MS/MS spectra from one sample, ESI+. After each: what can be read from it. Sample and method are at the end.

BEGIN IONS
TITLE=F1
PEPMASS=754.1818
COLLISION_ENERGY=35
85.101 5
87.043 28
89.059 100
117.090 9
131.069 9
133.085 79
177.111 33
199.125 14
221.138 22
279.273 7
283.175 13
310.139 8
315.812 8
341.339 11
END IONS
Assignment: Unassigned. The spectrum may be mixed. Eluted at 143 s.

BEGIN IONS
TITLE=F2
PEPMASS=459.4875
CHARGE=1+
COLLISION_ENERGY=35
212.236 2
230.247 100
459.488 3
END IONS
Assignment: Tentative composition C28H63N2O2+. (p = 0.71). Eluted at 145 s.
Peaks:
- 230.247 = C14H32NO+
- 459.488 = precursor

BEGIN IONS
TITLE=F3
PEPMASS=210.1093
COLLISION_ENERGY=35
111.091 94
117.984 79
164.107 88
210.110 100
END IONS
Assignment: Ion formula C9H17NNaO3+; adduct and structure open. Another ion of the same compound would help confirm this. Eluted at 149 s.

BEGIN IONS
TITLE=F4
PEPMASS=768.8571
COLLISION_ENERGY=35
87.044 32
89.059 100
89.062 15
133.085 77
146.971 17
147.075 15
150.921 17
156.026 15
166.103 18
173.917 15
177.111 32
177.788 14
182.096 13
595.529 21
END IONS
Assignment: No annotation. The spectrum may be mixed. Eluted at 150 s.

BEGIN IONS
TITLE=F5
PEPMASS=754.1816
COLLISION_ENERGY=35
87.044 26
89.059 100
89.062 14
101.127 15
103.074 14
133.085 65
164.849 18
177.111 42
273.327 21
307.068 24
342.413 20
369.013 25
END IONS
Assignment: Candidate ion formulas, none certain: C32H36NO20+ 0.08. The spectrum may be mixed. Eluted at 152 s.

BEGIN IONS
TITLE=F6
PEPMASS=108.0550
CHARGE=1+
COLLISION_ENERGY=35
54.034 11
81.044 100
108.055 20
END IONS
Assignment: Tentative composition C5H6N3+. (p = 0.89). Eluted at 153 s.
Peaks:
- 54.034 = C3H4N+ loss of C2H2N2
- 81.044 = C4H5N2+ loss of HCN
- 108.055 = precursor

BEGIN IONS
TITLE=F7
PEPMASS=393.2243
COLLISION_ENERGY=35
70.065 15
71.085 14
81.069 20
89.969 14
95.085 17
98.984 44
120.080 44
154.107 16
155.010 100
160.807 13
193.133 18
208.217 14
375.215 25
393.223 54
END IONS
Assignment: Candidate ion formulas, none certain: C21H30N4NaO2+ 0.26. The spectrum may be mixed. Eluted at 156 s.

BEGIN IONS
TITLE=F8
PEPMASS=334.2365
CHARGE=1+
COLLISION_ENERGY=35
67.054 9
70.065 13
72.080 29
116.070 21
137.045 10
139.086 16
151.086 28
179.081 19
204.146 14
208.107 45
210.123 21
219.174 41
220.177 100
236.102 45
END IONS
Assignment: Tentative composition C20H32NO3+. Much of the strong signal is not assigned to this ion. Eluted at 157 s.

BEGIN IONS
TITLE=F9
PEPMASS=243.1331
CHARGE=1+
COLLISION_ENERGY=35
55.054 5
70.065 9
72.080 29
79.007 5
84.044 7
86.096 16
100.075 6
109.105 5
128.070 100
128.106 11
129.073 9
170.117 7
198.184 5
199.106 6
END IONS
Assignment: Ion C11H19N2O4+, likely [M+H]+ of C11H18N2O4; structure open. Likely class: Carboxylic acids and derivatives. (p = 0.85). Eluted at 158 s.
Peaks:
- 55.054 = C4H7+
- 70.065 = C4H8N+
- 72.080 = C4H10N+
- 84.044 = C4H6NO+
- 86.096 = C5H12N+
- 100.075 = C5H10NO+
- 128.070 = C6H10NO2+
- 128.106 = C7H14NO+
- 170.117 = C9H16NO2+ loss of C2H3NO2

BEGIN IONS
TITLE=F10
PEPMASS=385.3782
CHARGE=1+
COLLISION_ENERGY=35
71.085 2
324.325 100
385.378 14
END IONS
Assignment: [M+H]+ of C23H48N2O2; a weak lead is N,N-dimethyl-3-(octadecanoylamino)propan-1-amine oxide, CCCCCCCCCCCCCCCCCC(=O)NCCC[N+](C)(C)[O-] or something close to it. A better scan would help confirm this. (p = 0.51). Eluted at 159 s.
Possible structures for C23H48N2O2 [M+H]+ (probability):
- N,N-dimethyl-3-(octadecanoylamino)propan-1-amine oxide, CCCCCCCCCCCCCCCCCC(=O)NCCC[N+](C)(C)[O-] (51%)
- CC(C)CCCCCCCCCCCCCCC(=O)NCCC[N+](C)(C)[O-] (4%)
- not listed (45%)
Peaks:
- 324.325 = C21H42NO+ loss of C2H7NO
- 385.378 = precursor

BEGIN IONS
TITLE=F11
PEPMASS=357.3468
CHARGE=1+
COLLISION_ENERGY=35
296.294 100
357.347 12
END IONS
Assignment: [M+H]+ of C21H44N2O2; a weak lead is 3-(hexadecanoylamino)-N,N-dimethylpropan-1-amine oxide, CCCCCCCCCCCCCCCC(=O)NCCC[N+](C)(C)[O-] or something close to it. Likely class: Fatty Acyls. (p = 0.51). Eluted at 159 s.
Possible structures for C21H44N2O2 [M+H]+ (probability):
- 3-(hexadecanoylamino)-N,N-dimethylpropan-1-amine oxide, CCCCCCCCCCCCCCCC(=O)NCCC[N+](C)(C)[O-] (51%)
- not listed (49%)
Peaks:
- 296.294 = C19H38NO+ loss of C2H7NO
- 357.347 = precursor

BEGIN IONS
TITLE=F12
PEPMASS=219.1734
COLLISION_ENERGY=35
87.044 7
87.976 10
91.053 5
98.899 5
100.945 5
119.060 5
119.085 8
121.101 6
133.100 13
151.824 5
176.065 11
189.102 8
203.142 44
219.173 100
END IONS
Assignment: No confident match or formula. Eluted at 161 s.

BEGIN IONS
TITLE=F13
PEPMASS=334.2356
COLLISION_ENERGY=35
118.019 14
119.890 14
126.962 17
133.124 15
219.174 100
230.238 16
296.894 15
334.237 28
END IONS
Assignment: Ion formula C20H32NO3+; adduct and structure open. A better scan would help confirm this. (p = 0.95). Eluted at 161 s.
Peaks:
- 219.174 = C15H23O+
- 334.237 = precursor

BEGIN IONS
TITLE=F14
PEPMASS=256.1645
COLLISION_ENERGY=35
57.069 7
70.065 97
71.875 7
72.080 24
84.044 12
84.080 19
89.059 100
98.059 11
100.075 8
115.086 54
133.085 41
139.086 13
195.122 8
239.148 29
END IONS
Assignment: Ion C12H22N3O3+, likely [M+H]+ of C12H21N3O3; structure open. Likely class: Carboxylic acids and derivatives. A better scan would help confirm this. (p = 0.90) The spectrum may be mixed. Eluted at 161 s.
Peaks:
- 57.069 = C4H9+
- 70.065 = C4H8N+
- 72.080 = C4H10N+
- 84.044 = C4H6NO+
- 84.080 = C5H10N+
- 98.059 = C5H8NO+
- 100.075 = C5H10NO+
- 115.086 = C5H11N2O+
- 139.086 = C7H11N2O+

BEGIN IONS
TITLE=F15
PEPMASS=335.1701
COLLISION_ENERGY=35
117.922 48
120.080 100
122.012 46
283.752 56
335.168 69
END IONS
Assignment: Tentative composition C16H23N4O4+. A better scan would help confirm this. The spectrum may be mixed. Eluted at 161 s.

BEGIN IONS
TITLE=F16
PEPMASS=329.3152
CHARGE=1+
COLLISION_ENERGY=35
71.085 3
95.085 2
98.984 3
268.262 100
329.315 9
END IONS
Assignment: Likely N,N-dimethyl-3-(tetradecanoylamino)propan-1-amine oxide, CCCCCCCCCCCCCC(=O)NCCC[N+](C)(C)[O-] or a close isomer (C19H40N2O2, [M+H]+). Likely class: Fatty Acyls. (p = 0.79). Eluted at 162 s.
Possible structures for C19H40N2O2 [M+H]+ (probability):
- N,N-dimethyl-3-(tetradecanoylamino)propan-1-amine oxide, CCCCCCCCCCCCCC(=O)NCCC[N+](C)(C)[O-] (79%)
- not listed (21%)
Peaks:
- 268.262 = C17H34NO+ loss of C2H7NO
- 329.315 = precursor

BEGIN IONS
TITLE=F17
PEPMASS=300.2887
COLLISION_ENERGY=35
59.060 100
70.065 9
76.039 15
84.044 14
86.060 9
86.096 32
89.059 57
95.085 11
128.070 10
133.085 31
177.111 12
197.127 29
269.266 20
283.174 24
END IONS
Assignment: Ion formula C18H38NO2+; adduct and structure open. A better scan would help confirm this. Much of the strong signal is not assigned to this ion. The spectrum may be mixed. Eluted at 162 s.

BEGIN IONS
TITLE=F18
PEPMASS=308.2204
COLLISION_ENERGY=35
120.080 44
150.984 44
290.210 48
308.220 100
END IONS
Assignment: Tentative composition C18H30NO3+. (p = 0.81). Eluted at 162 s.
Peaks:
- 120.080 = C8H10N+
- 290.210 = C18H28NO2+ loss of H2O
- 308.220 = precursor

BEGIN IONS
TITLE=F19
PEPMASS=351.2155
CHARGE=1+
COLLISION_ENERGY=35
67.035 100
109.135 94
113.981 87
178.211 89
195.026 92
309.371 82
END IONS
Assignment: Tentative composition C20H31O5+. A better scan would help confirm this. Much of the strong signal is not assigned to this ion. Eluted at 162 s.

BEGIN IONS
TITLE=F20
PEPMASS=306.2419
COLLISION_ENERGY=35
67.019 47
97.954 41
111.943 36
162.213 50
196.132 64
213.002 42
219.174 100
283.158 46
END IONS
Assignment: Tentative composition C19H32NO2+. Eluted at 163 s.

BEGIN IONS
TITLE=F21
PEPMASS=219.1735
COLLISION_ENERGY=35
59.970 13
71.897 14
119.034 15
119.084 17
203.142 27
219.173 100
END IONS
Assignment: Ion C15H23O+, likely [M+H]+ of C15H22O; structure open. (p = 0.85). Eluted at 163 s.
Peaks:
- 119.084 = C9H11+
- 203.142 = C14H19O+ loss of CH4
- 219.173 = precursor

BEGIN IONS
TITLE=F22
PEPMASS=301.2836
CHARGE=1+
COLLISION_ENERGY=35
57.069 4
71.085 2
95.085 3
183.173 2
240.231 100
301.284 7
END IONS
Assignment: Likely lauramidopropyl dimethylamine oxide, CCCCCCCCCCCC(=O)NCCC[N+](C)(C)[O-] or a close isomer (C17H36N2O2, [M+H]+). Likely class: Fatty Acyls. (p = 0.77). Eluted at 164 s.
Possible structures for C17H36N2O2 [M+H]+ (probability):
- lauramidopropyl dimethylamine oxide, CCCCCCCCCCCC(=O)NCCC[N+](C)(C)[O-] (77%)
- not listed (23%)
Peaks:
- 57.069 = C4H9+
- 240.231 = C15H30NO+ loss of C2H7NO
- 301.284 = precursor

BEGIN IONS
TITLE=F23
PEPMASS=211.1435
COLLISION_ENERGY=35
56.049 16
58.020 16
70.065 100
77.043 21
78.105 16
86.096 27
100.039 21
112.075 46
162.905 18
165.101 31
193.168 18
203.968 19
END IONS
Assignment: Ion C11H19N2O2+, likely [M+H]+ of C11H18N2O2; structure open. Likely class: Carboxylic acids and derivatives. (p = 0.78) The spectrum may be mixed. Eluted at 165 s.
Peaks:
- 56.049 = C3H6N+
- 70.065 = C4H8N+
- 86.096 = C5H12N+
- 100.039 = C4H6NO2+
- 112.075 = C6H10NO+ loss of C5H9NO
- 165.101 = C9H13N2O+ loss of C2H6O

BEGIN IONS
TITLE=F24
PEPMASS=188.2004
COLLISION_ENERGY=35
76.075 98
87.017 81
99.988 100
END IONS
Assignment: Ion C11H26NO+, likely [M+H]+ of C11H25NO; structure open. Eluted at 166 s.

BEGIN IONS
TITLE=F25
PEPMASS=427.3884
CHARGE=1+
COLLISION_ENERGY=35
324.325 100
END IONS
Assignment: [M+H]+ of C25H50N2O3; a weak lead is carboxymethyl-dimethyl-[3-(octadecanoylamino)propyl]azanium, CCCCCCCCCCCCCCCCCC(=O)NCCC[N+](C)(C)CC(=O)[O-] or something close to it. Likely class: Carboxylic acids and derivatives. (p = 0.54). Eluted at 170 s.
Possible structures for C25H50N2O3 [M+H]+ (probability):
- carboxymethyl-dimethyl-[3-(octadecanoylamino)propyl]azanium, CCCCCCCCCCCCCCCCCC(=O)NCCC[N+](C)(C)CC(=O)[O-] (54%)
- CC(C)CCCCCCCCCCCCCCC(=O)NCCC[N+](C)(C)CC(=O)[O-] (3%)
- not listed (43%)
Peaks:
- 324.325 = C21H42NO+

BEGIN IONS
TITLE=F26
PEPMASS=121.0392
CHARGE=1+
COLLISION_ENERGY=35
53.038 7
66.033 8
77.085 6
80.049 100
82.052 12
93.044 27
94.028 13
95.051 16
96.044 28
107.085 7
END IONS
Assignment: Tentative composition C6H5N2O+. Much of the strong signal is not assigned to this ion. Eluted at 171 s.

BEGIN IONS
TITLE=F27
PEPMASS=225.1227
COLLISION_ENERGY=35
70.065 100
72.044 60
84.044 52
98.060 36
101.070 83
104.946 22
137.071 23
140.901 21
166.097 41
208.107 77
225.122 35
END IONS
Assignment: Tentative composition C11H17N2O3+. (p = 0.64) The spectrum may be mixed. Eluted at 172 s.
Peaks:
- 70.065 = C4H8N+
- 72.044 = C3H6NO+
- 84.044 = C4H6NO+
- 98.060 = C5H8NO+
- 101.070 = C4H9N2O+
- 137.071 = C7H9N2O+ loss of C4H8O2
- 225.122 = precursor

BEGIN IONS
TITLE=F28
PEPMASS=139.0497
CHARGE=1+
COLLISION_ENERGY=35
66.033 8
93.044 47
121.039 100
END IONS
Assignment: Likely Urocanic acid, O=C(O)C=Cc1cnc[nH]1 or a close isomer (C6H6N2O2, [M+H]+). Likely class: Azoles. (p = 0.74). Eluted at 172 s.
Possible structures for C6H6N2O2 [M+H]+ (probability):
- Urocanic acid, O=C(O)C=Cc1cnc[nH]1 (20%)
- not listed (80%)
Peaks:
- 66.033 = C4H4N+ loss of C2H3NO2
- 93.044 = C5H5N2+ loss of CH2O2
- 121.039 = C6H5N2O+ loss of H2O

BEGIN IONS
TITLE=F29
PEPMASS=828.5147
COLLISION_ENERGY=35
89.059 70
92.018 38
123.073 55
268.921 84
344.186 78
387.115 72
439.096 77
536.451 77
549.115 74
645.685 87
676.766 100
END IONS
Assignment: Tentative composition C36H78NO19+. A better scan would help confirm this. Much of the strong signal is not assigned to this ion. Eluted at 172 s.

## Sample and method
Organism or sample type: Homo sapiens
Instrument: Obitrap ID-X Tribrid
Study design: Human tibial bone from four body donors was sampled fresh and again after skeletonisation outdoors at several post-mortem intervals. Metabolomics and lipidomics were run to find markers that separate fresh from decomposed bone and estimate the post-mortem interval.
Material: tibial bone
Method: HILIC, positive ESI, metabolomics
Time: 2-10 days (fresh, pre-placement)
Decomposition stage: Fresh
Clinical group: deceased body donor
Project: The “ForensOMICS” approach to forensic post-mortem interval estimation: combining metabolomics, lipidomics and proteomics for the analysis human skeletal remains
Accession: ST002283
